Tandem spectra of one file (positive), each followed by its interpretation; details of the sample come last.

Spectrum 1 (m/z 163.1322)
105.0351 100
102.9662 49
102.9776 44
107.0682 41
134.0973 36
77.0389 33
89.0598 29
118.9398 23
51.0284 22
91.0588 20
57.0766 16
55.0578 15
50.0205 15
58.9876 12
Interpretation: Low-mass fragments fit 89.0598 C4H9O2+. Possible markers: 89.0598 (polyethylene glycol unit). Retention 0.1 min.

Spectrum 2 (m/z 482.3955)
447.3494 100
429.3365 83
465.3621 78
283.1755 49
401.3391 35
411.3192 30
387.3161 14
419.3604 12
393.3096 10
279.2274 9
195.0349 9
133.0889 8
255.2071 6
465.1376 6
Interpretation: Tentative formulas, best first: C32H52NO2+ (44% of fragment height). Retention 0.9 min.

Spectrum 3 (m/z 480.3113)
480.3093 100 C23H47NO7P+ precursor
339.2899 86 C21H39O3+
462.2973 12 C23H45NO6P+ (loss of H2O)
308.2981 6
281.0521 5
223.0652 4
297.0827 3
463.1261 3
371.0952 3
Interpretation: Ion C23H47NO7P+, likely [M+H]+ of C23H46NO7P; structure open. This scan alone may not settle the call. Retention 1.8 min.

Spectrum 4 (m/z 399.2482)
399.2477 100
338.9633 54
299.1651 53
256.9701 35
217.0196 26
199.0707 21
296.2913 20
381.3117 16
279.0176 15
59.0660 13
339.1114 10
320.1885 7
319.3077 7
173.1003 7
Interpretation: Tentative composition C18H40O7P+. Retention 2.0 min.

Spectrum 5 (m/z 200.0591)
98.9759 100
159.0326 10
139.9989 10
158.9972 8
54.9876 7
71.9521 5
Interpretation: Probably not a sample metabolite as such: calcium adduct ion, CaC7H14NO3+. Retention 2.2 min.

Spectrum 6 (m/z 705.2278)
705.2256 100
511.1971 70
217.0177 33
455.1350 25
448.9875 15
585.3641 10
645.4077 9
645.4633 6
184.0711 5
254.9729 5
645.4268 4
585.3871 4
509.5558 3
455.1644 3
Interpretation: Tentative formulas, best first: C39H38NaO11+ (62% of fragment height). Retention 2.3 min.

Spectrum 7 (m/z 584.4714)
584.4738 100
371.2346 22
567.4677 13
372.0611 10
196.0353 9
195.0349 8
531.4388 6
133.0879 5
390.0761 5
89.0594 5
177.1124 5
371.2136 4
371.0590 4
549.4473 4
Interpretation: Tentative composition C30H66NO9+. This scan alone may not settle the call. Retention 3.0 min.

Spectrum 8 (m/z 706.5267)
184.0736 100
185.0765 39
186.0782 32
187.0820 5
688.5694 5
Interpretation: Tentatively the lipid PC 30:1 (C38H74NO8P, [M+H]+). What was isolated is the M+2 isotope of that ion. Retention 5.9 min.

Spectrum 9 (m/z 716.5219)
575.5010 100 C37H67O4+
184.0736 16 C5H15NO4P+
Interpretation: Tentative composition C39H75NO8P+. Likely class: Glycerophospholipids. Retention 6.5 min.

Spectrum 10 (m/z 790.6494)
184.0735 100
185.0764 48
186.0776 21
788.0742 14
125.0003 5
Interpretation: Probably PC O-36:2, C44H86NO7P, as [M+NH4]+. What was isolated is the M+1 isotope of that ion. Retention 7.4 min.

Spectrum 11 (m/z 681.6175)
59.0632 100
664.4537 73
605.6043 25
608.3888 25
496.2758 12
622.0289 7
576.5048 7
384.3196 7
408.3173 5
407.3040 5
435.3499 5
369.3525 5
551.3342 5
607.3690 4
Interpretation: Tentative composition C46H81O3+. Another ion of the same compound would help confirm this. Retention 8.6 min.

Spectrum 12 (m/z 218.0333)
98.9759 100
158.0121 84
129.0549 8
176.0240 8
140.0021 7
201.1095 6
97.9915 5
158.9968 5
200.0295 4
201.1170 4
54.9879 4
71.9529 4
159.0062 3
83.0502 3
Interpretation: Probably not a sample metabolite as such: calcium adduct ion, CaC6H12NO5+. Retention 8.9 min.

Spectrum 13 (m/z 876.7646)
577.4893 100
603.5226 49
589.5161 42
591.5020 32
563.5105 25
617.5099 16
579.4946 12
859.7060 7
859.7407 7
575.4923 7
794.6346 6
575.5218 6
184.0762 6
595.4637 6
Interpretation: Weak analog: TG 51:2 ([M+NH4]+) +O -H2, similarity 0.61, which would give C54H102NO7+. Retention 9.5 min.

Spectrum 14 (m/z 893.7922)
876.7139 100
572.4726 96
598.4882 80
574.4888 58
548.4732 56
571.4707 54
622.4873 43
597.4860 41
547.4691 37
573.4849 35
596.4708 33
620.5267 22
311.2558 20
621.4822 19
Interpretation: Tentative composition C59H105O5+. Retention 9.8 min.

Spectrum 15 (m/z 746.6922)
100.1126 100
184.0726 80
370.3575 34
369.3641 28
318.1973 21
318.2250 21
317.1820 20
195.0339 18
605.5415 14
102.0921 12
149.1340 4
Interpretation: Low-mass fragments fit 102.0921 C5H12NO+, 100.1126 C6H14N+. Retention 10.6 min.

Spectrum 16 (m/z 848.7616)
848.7632 100 C53H102NO6+ precursor
575.4982 29
549.4839 21 C35H65O4+
577.5153 17 C37H69O4+
551.5020 9 C35H67O4+
603.5320 7 C39H71O4+
563.4904 2
744.4443 2
831.6032 1
723.3571 1
589.5164 1
Interpretation: The ion is C53H102NO6+. Likely class: Glycerolipids. Retention 13.9 min.

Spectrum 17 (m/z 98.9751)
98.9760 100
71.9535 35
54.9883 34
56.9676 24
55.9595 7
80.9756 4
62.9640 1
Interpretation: Likely inorganic or metal-containing ion. Retention 18.2 min.

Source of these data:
Organism or sample type: Homo sapiens
Sample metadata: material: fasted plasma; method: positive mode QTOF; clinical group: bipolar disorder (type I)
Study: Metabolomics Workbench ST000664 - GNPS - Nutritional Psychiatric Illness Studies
